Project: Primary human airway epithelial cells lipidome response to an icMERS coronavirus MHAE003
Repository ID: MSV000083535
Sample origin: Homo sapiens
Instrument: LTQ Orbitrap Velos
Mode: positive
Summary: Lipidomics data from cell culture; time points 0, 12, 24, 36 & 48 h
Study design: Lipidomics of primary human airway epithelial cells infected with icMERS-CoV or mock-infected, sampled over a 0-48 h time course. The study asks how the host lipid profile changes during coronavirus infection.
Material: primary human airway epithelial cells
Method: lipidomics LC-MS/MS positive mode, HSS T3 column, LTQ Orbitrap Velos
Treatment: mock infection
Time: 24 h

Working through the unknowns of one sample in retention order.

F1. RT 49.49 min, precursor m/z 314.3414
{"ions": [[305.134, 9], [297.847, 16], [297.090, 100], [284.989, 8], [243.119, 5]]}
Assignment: Tentative composition C20H44NO+. This scan alone may not settle the call. Some main peaks are unassigned, so the spectrum may be mixed.

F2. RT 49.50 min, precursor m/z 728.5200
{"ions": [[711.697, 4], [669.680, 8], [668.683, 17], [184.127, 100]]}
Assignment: Tentative composition C40H75NO8P+. This scan alone may not settle the call. Some main peaks are unassigned, so the spectrum may be mixed.

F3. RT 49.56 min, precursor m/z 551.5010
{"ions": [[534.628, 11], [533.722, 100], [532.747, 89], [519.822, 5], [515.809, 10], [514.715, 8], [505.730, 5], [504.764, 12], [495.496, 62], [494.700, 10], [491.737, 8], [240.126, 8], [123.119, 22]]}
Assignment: Ion formula C35H67O4+; adduct and structure open. This scan alone may not settle the call.

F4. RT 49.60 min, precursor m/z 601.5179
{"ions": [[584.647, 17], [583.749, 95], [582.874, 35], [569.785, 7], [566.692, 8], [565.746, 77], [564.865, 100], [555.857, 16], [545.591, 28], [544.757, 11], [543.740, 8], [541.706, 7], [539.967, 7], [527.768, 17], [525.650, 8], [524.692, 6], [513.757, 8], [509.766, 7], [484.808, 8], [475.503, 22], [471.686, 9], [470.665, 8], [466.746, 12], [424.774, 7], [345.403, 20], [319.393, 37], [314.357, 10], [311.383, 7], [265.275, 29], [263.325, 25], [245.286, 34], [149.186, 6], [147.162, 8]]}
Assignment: Tentative composition C39H69O4+. This scan alone may not settle the call. Some main peaks are unassigned, so the spectrum may be mixed.

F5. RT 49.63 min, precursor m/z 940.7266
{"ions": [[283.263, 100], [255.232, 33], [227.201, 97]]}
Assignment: Tentatively CCCCCCCCCCCCCCCC(=O)OCCOCCOCCOCCOCCOCCOCCOCCOCCOCCOCCOC(=O)CCCCCCCCCCC or a related isomer (C50H98O14, [M+NH4]+). Class: Glycerolipids.
Peak assignments: 227.201 = C14H27O2+; 255.232 = C16H31O2+; 283.263 = C18H35O2+
Structure candidates for C50H98O14 [M+NH4]+, most likely first: CCCCCCCCCCCCCCCC(=O)OCCOCCOCCOCCOCCOCCOCCOCCOCCOCCOCCOC(=O)CCCCCCCCCCC (63%); not listed (37%)

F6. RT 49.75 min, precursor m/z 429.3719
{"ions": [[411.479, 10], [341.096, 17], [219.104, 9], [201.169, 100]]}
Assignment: Tentative composition C29H49O2+. This scan alone may not settle the call.

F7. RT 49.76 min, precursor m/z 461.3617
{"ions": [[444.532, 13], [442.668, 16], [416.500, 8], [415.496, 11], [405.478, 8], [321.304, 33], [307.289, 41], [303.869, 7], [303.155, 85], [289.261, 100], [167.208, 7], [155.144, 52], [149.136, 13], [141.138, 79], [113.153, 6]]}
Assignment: Ion formula C29H49O4+; adduct and structure open. This scan alone may not settle the call. Some main peaks are unassigned, so the spectrum may be mixed.

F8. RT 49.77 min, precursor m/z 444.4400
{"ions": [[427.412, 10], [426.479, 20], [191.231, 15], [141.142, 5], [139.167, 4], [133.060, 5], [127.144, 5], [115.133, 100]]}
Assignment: Tentative composition C27H58NO3+. Some main peaks are unassigned, so the spectrum may be mixed.

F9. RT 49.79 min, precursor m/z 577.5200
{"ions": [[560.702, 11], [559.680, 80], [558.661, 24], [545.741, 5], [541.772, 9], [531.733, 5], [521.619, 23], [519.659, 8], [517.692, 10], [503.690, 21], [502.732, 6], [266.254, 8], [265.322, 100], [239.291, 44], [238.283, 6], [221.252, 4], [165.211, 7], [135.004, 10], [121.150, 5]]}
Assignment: Ion formula C37H69O4+; adduct and structure open. This scan alone may not settle the call.

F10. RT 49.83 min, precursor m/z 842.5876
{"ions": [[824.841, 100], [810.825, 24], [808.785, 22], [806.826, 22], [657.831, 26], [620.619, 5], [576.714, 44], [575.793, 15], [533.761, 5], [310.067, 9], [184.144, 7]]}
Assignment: Tentative composition C46H85NO10P+. This scan alone may not settle the call. Some main peaks are unassigned, so the spectrum may be mixed.

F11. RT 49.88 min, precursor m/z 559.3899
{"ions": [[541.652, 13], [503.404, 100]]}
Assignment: Formula candidates: C34H56O4P+, score 0.10. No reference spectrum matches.

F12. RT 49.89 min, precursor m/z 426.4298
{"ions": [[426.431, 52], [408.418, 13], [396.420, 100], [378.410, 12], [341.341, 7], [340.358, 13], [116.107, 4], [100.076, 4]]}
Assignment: A weak lead: SPB 27:1;O2, C27H55NO2, [M+H]+.
Peak assignments: 100.076 = C5H10NO+; 116.107 = C6H14NO+; 340.358 = C22H46NO+ loss of C5H10O; 341.341 = C22H45O2+ loss of C5H11N; 378.410 = C26H52N+ loss of CH4O2; 396.420 = C26H54NO+ loss of CH2O; 408.418 = C27H54NO+ loss of H2O; 426.431 = C27H56NO2+ (precursor)

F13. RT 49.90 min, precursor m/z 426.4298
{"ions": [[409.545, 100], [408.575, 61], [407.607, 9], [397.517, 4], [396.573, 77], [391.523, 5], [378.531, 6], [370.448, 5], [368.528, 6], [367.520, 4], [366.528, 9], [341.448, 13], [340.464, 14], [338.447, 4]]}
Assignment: Tentative composition C27H56NO2+. Some main peaks are unassigned, so the spectrum may be mixed.

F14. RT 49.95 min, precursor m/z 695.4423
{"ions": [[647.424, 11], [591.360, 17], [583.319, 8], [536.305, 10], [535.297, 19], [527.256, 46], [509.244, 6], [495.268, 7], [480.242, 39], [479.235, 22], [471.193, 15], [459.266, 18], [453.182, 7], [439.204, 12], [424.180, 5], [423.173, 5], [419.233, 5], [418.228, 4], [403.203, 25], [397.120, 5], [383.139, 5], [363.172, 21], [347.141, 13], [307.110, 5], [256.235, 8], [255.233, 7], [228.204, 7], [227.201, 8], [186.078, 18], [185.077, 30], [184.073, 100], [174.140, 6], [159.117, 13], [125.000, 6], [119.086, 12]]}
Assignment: By mass alone: 159.117 C12H15+, 119.086 C9H11+. Formula: undetermined. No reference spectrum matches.

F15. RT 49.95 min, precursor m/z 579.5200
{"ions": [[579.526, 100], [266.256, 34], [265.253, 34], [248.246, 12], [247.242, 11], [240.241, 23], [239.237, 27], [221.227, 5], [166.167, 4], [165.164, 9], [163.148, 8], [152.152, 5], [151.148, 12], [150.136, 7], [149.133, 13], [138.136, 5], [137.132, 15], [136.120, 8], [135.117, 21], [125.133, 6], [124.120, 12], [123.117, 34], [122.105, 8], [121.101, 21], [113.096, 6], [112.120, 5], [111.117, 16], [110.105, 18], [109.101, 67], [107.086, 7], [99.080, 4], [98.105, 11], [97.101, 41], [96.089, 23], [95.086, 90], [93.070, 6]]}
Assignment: By mass alone: 165.164 C12H21+, 163.148 C12H19+, 151.148 C11H19+, 149.133 C11H17+, 137.132 C10H17+, 135.117 C10H15+, 125.133 C9H17+, 123.117 C9H15+, 121.101 C9H13+, 111.117 C8H15+, 109.101 C8H13+, 107.086 C8H11+, 97.101 C7H13+, 95.086 C7H11+, 93.070 C7H9+. Formula: undetermined. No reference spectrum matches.

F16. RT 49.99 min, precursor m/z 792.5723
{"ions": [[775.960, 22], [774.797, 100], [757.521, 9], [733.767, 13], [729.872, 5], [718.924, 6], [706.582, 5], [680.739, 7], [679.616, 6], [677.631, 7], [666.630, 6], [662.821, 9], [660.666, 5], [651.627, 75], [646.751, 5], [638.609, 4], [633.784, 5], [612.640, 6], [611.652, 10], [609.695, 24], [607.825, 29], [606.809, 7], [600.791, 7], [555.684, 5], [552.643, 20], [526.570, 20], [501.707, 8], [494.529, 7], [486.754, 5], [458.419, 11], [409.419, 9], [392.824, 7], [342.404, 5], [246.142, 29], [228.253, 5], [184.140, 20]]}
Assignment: Tentative composition C42H83NO10P+. Some main peaks are unassigned, so the spectrum may be mixed.
